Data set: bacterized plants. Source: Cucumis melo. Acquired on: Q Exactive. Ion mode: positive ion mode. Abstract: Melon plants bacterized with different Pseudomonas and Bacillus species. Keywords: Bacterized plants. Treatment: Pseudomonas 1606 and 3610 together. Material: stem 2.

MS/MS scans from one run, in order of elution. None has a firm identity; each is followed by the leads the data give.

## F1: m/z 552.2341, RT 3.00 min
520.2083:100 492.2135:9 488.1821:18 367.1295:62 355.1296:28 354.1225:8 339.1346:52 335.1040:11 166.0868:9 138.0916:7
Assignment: Likely formula C29H33N3O8 ([M+H]+, ion C29H34N3O8+). Likely class: Tetrapyrroles and derivatives.
Fragment ions: 138.0916 C8H12NO+; 166.0868 C9H12NO2+; 335.1040 C19H15N2O4+; 339.1346 C19H19N2O4+; 355.1296 C19H19N2O5+; 367.1295 C20H19N2O5+; 488.1821 C27H26N3O6+ (loss of C2H8O2); 492.2135 C27H30N3O6+ (loss of C2H4O2); 520.2083 C28H30N3O7+ (loss of CH4O)

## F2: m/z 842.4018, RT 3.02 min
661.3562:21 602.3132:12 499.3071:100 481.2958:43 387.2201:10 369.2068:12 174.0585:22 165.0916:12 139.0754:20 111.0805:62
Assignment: Fragments with one fitting formula: 165.0916 C10H13O2+, 111.0805 C7H11O+.

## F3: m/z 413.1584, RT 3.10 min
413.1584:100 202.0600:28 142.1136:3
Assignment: Tentative composition C21H26NaO7+. A better scan would help confirm this.
Fragment ions: 202.0600 C10H11NaO3+•; 413.1584 C21H26NaO7+ (precursor)

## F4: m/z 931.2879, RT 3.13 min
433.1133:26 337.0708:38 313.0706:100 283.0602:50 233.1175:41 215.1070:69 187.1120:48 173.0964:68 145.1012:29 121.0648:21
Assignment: Tentative composition C42H52NaO22+. This ion alone may not settle the call.
Fragment ions: 121.0648 C8H9O+; 145.1012 C11H13+; 173.0964 C12H13O+; 187.1120 C13H15O+; 215.1070 C14H15O2+; 233.1175 C14H17O3+; 283.0602 C16H11O5+; 313.0706 C17H13O6+; 337.0708 C19H13O6+; 433.1133 C21H21O10+

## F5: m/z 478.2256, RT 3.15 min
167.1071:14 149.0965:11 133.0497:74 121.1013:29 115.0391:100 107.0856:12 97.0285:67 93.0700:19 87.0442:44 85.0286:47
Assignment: Fragments with one fitting formula: 167.1071 C10H15O2+, 149.0965 C10H13O+, 133.0497 C5H9O4+, 121.1013 C9H13+, 115.0391 C5H7O3+, 107.0856 C8H11+, 97.0285 C5H5O2+, 93.0700 C7H9+, 87.0442 C4H7O2+, 85.0286 C4H5O2+. Candidate ion formulas, none certain: C25H36NO6S+ 0.38.

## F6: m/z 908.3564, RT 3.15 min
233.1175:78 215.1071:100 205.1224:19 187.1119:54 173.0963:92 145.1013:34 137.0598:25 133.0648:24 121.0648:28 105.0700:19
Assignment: Fragments with one fitting formula: 145.1013 C11H13+, 121.0648 C8H9O+, 105.0700 C8H9+.

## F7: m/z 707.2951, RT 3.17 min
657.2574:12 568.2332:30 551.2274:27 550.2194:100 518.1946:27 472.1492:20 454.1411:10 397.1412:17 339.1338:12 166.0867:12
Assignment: Likely formula C36H42N4O11 ([M+H]+, ion C36H43N4O11+).
Fragment ions: 166.0867 C9H12NO2+; 339.1338 C19H19N2O4+; 397.1412 C21H21N2O6+; 454.1411 C26H20N3O5+; 472.1492 C26H22N3O6+; 550.2194 C29H32N3O8+; 551.2274 C31H35O9+; 568.2332 C34H34NO7+; 657.2574 C35H37N4O9+ (loss of CH6O2)

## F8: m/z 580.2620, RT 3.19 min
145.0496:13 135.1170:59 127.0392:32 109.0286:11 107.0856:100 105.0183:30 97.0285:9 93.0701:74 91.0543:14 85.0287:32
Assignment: Likely formula C25H38O14 ([M+NH4]+, ion C25H42NO14+). Likely class: Prenol lipids.
Fragment ions: 85.0287 C4H5O2+; 91.0543 C7H7+; 93.0701 C7H9+; 97.0285 C5H5O2+; 105.0183 C3H5O4+; 107.0856 C8H11+; 109.0286 C6H5O2+; 127.0392 C6H7O3+; 135.1170 C10H15+; 145.0496 C6H9O4+

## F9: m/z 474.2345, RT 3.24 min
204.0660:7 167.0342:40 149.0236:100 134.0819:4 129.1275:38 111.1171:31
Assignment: Likely formula C22H32O10 ([M+NH4]+, ion C22H36NO10+).
Fragment ions: 111.1171 C8H15+; 129.1275 C8H17O+; 149.0236 C8H5O3+; 167.0342 C8H7O4+; 204.0660 C11H10NO3+

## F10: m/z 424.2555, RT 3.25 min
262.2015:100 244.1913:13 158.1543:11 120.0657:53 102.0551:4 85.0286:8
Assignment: Tentative composition C19H38NO9+. This ion alone may not settle the call.
Fragment ions: 85.0286 C4H5O2+; 102.0551 C4H8NO2+; 120.0657 C4H10NO3+; 158.1543 C9H20NO+; 244.1913 C13H26NO3+; 262.2015 C13H28NO4+

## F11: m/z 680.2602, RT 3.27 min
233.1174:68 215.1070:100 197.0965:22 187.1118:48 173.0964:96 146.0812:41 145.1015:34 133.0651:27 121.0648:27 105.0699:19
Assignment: Fragments with one fitting formula: 146.0812 C6H12NO3+, 145.1015 C11H13+, 121.0648 C8H9O+, 105.0699 C8H9+. Candidate ion formulas, none certain: C25H46NO20+ 0.20.

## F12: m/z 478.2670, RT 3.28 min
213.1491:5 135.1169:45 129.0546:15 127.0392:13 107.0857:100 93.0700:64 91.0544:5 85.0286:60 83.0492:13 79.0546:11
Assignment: Likely formula C22H36O10 ([M+NH4]+, ion C22H40NO10+). A better scan would help confirm this.
Fragment ions: 79.0546 C6H7+; 83.0492 C5H7O+; 85.0286 C4H5O2+; 91.0544 C7H7+; 93.0700 C7H9+; 107.0857 C8H11+; 127.0392 C6H7O3+; 129.0546 C6H9O3+; 135.1169 C10H15+; 213.1491 C12H21O3+

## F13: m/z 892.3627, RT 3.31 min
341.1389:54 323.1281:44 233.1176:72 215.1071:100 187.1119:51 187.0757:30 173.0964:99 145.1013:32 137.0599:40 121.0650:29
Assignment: Tentative composition C43H58NO19+. A better scan would help confirm this.
Fragment ions: 121.0650 C8H9O+; 137.0599 C8H9O2+; 145.1013 C11H13+; 173.0964 C12H13O+; 187.0757 C12H11O2+; 187.1119 C13H15O+; 215.1071 C14H15O2+; 233.1176 C14H17O3+; 323.1281 C20H19O4+; 341.1389 C20H21O5+

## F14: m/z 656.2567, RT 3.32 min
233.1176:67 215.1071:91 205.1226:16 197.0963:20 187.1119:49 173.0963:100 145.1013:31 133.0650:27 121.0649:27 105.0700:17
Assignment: Candidate ion formulas, none certain: C30H42NO15+ 0.81. If right, neutral C30H38O15, [M+NH4]+. If C30H42NO15+: assigned ions: 233.1176 C14H17O3+, 215.1071 C14H15O2+, 205.1226 C13H17O2+, 197.0963 C14H13O+, 187.1119 C13H15O+, 173.0963 C12H13O+, 145.1013 C11H13+, 133.0650 C9H9O+, 121.0649 C8H9O+, 105.0700 C8H9+.

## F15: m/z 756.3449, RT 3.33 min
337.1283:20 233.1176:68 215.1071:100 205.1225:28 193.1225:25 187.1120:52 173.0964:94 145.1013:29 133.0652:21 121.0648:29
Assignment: Tentative composition C36H54NO16+.
Fragment ions: 121.0648 C8H9O+; 133.0652 C9H9O+; 145.1013 C11H13+; 173.0964 C12H13O+; 187.1120 C13H15O+; 193.1225 C12H17O2+; 205.1225 C13H17O2+; 215.1071 C14H15O2+; 233.1176 C14H17O3+; 337.1283 C17H21O7+

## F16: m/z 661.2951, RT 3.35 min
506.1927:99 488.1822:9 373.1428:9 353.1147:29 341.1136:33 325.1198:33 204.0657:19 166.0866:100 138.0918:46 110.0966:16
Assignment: Fragments with one fitting formula: 166.0866 C9H12NO2+, 138.0918 C8H12NO+, 110.0966 C7H12N+.

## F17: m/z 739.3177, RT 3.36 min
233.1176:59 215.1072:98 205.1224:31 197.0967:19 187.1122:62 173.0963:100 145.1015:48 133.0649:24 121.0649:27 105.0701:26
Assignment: Tentative composition C36H51O16+. This ion alone may not settle the call.
Fragment ions: 105.0701 C8H9+; 121.0649 C8H9O+; 133.0649 C9H9O+; 145.1015 C11H13+; 173.0963 C12H13O+; 187.1122 C13H15O+; 197.0967 C14H13O+; 205.1224 C13H17O2+; 215.1072 C14H15O2+; 233.1176 C14H17O3+

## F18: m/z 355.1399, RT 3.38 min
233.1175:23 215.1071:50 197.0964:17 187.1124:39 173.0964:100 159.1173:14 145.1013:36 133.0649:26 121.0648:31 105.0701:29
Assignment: Likely formula C17H22O8 ([M+H]+, ion C17H23O8+).
Fragment ions: 105.0701 C8H9+; 121.0648 C8H9O+; 133.0649 C9H9O+; 145.1013 C11H13+; 159.1173 C12H15+; 173.0964 C12H13O+; 187.1124 C13H15O+; 197.0964 C14H13O+; 215.1071 C14H15O2+; 233.1175 C14H17O3+

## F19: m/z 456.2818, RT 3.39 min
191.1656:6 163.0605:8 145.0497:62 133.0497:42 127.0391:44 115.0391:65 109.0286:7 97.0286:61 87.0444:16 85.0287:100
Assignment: Tentatively CCCCCCCCOC1OC(COC2OC(C)C(O)C(O)C2O)C(O)C(O)C1O or a related isomer (C20H38O10, [M+NH4]+). Likely class: Fatty Acyls.
Fragment ions: 85.0287 C4H5O2+; 87.0444 C4H7O2+; 97.0286 C5H5O2+; 109.0286 C6H5O2+; 115.0391 C5H7O3+; 127.0391 C6H7O3+; 133.0497 C5H9O4+; 145.0497 C6H9O4+; 163.0605 C6H11O5+

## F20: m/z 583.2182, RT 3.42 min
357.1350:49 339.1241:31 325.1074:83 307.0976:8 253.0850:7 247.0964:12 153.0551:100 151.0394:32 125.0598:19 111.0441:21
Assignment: Tentative composition C31H35O11+.
Fragment ions: 111.0441 C6H7O2+; 125.0598 C7H9O2+; 151.0394 C8H7O3+; 153.0551 C8H9O3+; 247.0964 C14H15O4+; 307.0976 C19H15O4+; 325.1074 C19H17O5+; 339.1241 C20H19O5+

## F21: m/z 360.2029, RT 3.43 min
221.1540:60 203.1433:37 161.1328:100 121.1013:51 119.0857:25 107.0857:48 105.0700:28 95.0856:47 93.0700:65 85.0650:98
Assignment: Likely formula C17H26O7 ([M+NH4]+, ion C17H30NO7+). This ion alone may not settle the call.
Fragment ions: 85.0650 C5H9O+; 93.0700 C7H9+; 95.0856 C7H11+; 105.0700 C8H9+; 107.0857 C8H11+; 119.0857 C9H11+; 121.1013 C9H13+; 161.1328 C12H17+; 203.1433 C14H19O+; 221.1540 C14H21O2+

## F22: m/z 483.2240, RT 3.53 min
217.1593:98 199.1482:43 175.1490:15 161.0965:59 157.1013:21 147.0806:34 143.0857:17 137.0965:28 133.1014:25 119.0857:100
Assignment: Tentative composition C24H35O10+. Likely class: Prenol lipids. A better scan would help confirm this.
Fragment ions: 119.0857 C9H11+; 133.1014 C10H13+; 137.0965 C9H13O+; 143.0857 C11H11+; 147.0806 C10H11O+; 157.1013 C12H13+; 161.0965 C11H13O+; 175.1490 C13H19+; 199.1482 C15H19+; 217.1593 C15H21O+

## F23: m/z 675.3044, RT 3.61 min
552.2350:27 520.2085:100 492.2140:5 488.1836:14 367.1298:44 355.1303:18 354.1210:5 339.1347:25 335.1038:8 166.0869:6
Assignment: Likely formula C36H42N4O9 ([M+H]+, ion C36H43N4O9+). Likely class: Tetrapyrroles and derivatives.
Fragment ions: 166.0869 C9H12NO2+; 335.1038 C19H15N2O4+; 339.1347 C19H19N2O4+; 355.1303 C19H19N2O5+; 367.1298 C20H19N2O5+; 492.2140 C27H30N3O6+; 520.2085 C28H30N3O7+; 552.2350 C29H34N3O8+

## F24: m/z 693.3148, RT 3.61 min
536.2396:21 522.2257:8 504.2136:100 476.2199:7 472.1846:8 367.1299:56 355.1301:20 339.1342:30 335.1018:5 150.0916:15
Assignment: Tentative composition C36H45N4O10+.
Fragment ions: 150.0916 C9H12NO+; 339.1342 C19H19N2O4+; 355.1301 C19H19N2O5+; 367.1299 C20H19N2O5+; 504.2136 C28H30N3O6+; 536.2396 C29H34N3O7+
Chance of each structure for C36H44N4O10 [M+H]+: 7% COC(=O)CCc1c(C2c3[nH]c(Cc4[nH]c(C=O)c(C)c4CCO)c(C)c3C(=O)C2C(=O)OC)[nH]c(CC2NC(=O)C(C(O)CO)=C2C)c1C (in silico); 3% COC(=O)C1C(=O)c2c([nH]c(Cc3[nH]c(C=O)c(C)c3CCCO)c2C)C1c1[nH]c(CC2NC(=O)C(C(O)CO)=C2C)c(C)c1CCC(=O)O (in silico); 90% not listed

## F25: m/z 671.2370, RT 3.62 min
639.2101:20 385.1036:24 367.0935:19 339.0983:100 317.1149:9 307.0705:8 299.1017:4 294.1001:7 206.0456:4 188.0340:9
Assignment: Tentative composition C35H35N4O10+.
Fragment ions: 188.0340 C10H6NO3+; 206.0456 C10H8NO4+; 339.0983 C18H15N2O5+; 367.0935 C19H15N2O6+; 385.1036 C19H17N2O7+; 639.2101 C34H31N4O9+ (loss of CH4O)

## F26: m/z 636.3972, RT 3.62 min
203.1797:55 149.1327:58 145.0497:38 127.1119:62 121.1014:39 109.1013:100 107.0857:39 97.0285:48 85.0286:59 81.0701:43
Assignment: Likely formula C31H54O12 ([M+NH4]+, ion C31H58NO12+).
Fragment ions: 81.0701 C6H9+; 85.0286 C4H5O2+; 97.0285 C5H5O2+; 107.0857 C8H11+; 109.1013 C8H13+; 121.1014 C9H13+; 127.1119 C8H15O+; 145.0497 C6H9O4+; 149.1327 C11H17+; 203.1797 C15H23+

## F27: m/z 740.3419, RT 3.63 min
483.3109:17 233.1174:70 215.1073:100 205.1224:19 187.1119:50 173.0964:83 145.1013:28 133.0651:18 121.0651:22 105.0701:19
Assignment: Fragments with one fitting formula: 145.1013 C11H13+, 121.0651 C8H9O+, 105.0701 C8H9+. Candidate ion formulas, none certain: C36H55NO13P+ 0.13.

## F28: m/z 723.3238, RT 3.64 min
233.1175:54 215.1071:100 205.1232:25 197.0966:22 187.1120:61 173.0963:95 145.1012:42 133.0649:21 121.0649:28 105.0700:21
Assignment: Candidate ion formulas, none certain: C36H51O15+ 0.78. If right, neutral C36H50O15, [M+H]+. If C36H51O15+: fragment formulas: 233.1175 C14H17O3+, 215.1071 C14H15O2+, 205.1232 C13H17O2+, 197.0966 C14H13O+, 187.1120 C13H15O+, 173.0963 C12H13O+, 145.1012 C11H13+, 133.0649 C9H9O+, 121.0649 C8H9O+, 105.0700 C8H9+.

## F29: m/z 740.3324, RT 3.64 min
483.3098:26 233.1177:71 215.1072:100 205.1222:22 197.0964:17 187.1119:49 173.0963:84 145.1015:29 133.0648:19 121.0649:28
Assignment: Fragments with one fitting formula: 145.1015 C11H13+, 121.0649 C8H9O+.

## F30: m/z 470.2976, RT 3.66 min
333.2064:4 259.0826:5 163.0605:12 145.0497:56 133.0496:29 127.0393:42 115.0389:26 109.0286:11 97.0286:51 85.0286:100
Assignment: Likely formula C21H40O10 ([M+NH4]+, ion C21H44NO10+). Likely class: Fatty Acyls.
Fragment ions: 85.0286 C4H5O2+; 97.0286 C5H5O2+; 109.0286 C6H5O2+; 115.0389 C5H7O3+; 127.0393 C6H7O3+; 133.0496 C5H9O4+; 145.0497 C6H9O4+; 163.0605 C6H11O5+
